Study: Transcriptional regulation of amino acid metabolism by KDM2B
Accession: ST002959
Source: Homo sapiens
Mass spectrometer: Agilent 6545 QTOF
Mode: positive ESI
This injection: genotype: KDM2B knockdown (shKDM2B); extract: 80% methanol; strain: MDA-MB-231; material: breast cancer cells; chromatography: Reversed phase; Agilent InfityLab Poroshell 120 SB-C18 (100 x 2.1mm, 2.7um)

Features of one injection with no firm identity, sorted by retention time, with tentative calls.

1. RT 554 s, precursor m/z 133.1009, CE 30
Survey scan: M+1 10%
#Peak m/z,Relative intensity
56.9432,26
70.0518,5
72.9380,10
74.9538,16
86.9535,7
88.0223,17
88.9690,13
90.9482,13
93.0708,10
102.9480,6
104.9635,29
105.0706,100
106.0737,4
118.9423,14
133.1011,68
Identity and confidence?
Main product ions: 105.0706 C8H9+, 93.0708 C7H9+. The ion is C10H13+.

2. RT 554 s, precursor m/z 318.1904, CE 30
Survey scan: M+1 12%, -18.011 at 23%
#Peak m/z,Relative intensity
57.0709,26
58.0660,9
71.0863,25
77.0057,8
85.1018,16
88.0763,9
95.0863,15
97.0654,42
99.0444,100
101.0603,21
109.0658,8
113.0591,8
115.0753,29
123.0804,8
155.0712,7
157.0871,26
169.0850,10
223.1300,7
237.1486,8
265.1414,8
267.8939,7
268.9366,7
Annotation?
Ion C15H28NO6+, likely [M+NH4]+ of C15H24O6; structure open.

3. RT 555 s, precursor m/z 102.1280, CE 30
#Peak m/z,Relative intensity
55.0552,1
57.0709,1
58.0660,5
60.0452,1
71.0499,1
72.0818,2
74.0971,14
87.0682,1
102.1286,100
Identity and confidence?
Fragment formulas: 74.0971 C4H12N+, 72.0818 C4H10N+, 58.0660 C3H8N+. [M+H]+ of C6H15N, probably Triethylamine, CCN(CC)CC. Likely class: Organonitrogen compounds.
Ranked candidates for C6H15N [M+H]+: Triethylamine, CCN(CC)CC 76% | other 24%

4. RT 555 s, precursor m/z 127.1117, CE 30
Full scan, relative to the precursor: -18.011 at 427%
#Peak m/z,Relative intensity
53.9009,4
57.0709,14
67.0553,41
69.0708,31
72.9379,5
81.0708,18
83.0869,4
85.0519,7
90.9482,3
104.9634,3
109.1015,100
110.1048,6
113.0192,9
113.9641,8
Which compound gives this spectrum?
The ion is C8H15O+. A better scan would help confirm this.
Ranked candidates for C8H14O [M+H]+: sulcatone, CC(=O)CCC=C(C)C 29% | 5-Octen-2-one, CCC=CCCC(C)=O 5% | 5-Methyl-5-hepten-2-one, CC=C(C)CCC(C)=O 4% | other 62%

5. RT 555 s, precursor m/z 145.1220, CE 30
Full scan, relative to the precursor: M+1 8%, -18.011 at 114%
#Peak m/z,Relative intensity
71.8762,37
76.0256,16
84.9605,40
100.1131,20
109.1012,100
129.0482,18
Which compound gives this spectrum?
Ion C8H17O2+, likely [M+H]+ of C8H16O2; structure open. Some main peaks are unassigned, so the spectrum may be mixed.

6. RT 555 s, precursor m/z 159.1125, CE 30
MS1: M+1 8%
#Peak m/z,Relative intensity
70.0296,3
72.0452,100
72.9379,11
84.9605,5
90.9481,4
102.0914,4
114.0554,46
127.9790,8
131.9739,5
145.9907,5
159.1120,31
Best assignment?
Peaks explained: 114.0554 C5H8NO2+, 102.0914 C5H12NO+, 72.0452 C3H6NO+. [M+H]+ of C7H14N2O2; best candidate, uncertain: N,N-dimethylmorpholine-4-carboxamide, CN(C)C(=O)N1CCOCC1.
Ranked candidates for C7H14N2O2 [M+H]+: N,N-dimethylmorpholine-4-carboxamide, CN(C)C(=O)N1CCOCC1 55% | other 45%

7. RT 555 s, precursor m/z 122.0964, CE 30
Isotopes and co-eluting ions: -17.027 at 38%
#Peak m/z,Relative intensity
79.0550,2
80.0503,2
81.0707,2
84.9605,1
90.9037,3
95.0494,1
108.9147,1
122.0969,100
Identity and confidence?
Main product ions: 81.0707 C6H9+, 80.0503 C5H6N+, 79.0550 C6H7+. The ion is C8H12N+.

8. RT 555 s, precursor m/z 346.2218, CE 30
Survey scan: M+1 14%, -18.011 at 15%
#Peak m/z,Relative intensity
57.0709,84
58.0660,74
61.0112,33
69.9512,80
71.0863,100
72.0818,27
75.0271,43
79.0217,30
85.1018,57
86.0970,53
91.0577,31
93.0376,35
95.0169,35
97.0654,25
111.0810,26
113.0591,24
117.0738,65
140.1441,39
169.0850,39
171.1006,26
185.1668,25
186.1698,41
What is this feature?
Ion formula probably C17H32NO6+. A better scan would help confirm this.

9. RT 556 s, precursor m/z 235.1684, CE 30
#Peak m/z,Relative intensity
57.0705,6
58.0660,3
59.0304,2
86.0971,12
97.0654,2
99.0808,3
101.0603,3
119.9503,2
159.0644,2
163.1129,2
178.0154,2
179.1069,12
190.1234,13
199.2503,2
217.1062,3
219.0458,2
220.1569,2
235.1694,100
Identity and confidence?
Losses from the precursor: C4H8 to 179.1069. Fragments with one fitting formula: 101.0603 C5H9O2+, 99.0808 C6H11O+, 97.0654 C6H9O+, 86.0971 C5H12N+, 57.0705 C4H9+. Possible markers: 86.0971 (leucine or isoleucine immonium).

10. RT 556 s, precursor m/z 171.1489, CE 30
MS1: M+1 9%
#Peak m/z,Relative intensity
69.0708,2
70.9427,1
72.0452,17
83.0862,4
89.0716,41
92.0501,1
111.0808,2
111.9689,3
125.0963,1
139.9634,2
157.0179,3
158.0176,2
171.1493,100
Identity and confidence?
Assigned ions: 111.0808 C7H11O+, 89.0716 C3H9N2O+, 83.0862 C6H11+, 72.0452 C3H6NO+. [M+H]+ of C9H18N2O; best candidate, uncertain: 3-Cyclohexyl-1,1-dimethylurea, CN(C)C(=O)NC1CCCCC1.
Ranked candidates for C9H18N2O [M+H]+: 3-Cyclohexyl-1,1-dimethylurea, CN(C)C(=O)NC1CCCCC1 64% | other 36%

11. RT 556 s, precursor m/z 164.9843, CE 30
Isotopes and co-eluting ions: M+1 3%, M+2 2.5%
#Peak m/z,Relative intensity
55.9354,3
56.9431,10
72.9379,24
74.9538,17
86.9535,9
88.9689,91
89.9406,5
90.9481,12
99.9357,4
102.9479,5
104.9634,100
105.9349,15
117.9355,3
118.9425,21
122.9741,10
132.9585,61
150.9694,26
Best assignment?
Likely inorganic or metal-containing ion.

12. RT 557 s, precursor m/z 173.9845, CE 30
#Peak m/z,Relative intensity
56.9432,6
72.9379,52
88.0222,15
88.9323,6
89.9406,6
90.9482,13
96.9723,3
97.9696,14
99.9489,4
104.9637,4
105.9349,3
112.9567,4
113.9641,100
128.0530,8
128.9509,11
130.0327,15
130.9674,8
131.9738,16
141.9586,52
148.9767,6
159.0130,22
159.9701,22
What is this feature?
Likely inorganic or metal-containing ion.

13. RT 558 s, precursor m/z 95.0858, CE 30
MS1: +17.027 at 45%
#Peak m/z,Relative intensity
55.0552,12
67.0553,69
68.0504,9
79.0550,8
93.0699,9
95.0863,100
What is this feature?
Losses from the precursor: C2H4 to 67.0553. Fragments with one fitting formula: 93.0699 C7H9+, 79.0550 C6H7+.

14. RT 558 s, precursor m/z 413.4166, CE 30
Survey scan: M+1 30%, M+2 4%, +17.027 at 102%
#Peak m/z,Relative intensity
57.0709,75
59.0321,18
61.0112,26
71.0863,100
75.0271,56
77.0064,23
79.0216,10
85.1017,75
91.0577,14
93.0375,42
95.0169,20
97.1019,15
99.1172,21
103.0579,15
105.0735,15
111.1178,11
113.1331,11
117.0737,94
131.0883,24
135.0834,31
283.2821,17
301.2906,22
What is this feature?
Fragments with one fitting formula: 113.1331 C8H17+, 111.1178 C8H15+, 99.1172 C7H15+, 97.1019 C7H13+, 85.1017 C6H13+, 71.0863 C5H11+.

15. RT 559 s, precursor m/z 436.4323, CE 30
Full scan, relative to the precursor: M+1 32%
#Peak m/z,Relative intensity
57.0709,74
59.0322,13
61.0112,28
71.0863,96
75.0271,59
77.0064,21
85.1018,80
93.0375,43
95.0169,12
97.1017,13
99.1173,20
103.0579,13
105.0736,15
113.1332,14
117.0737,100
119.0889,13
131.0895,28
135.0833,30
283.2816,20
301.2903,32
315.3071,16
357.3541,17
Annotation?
Fragments with one fitting formula: 113.1332 C8H17+, 99.1173 C7H15+, 97.1017 C7H13+, 85.1018 C6H13+, 71.0863 C5H11+.
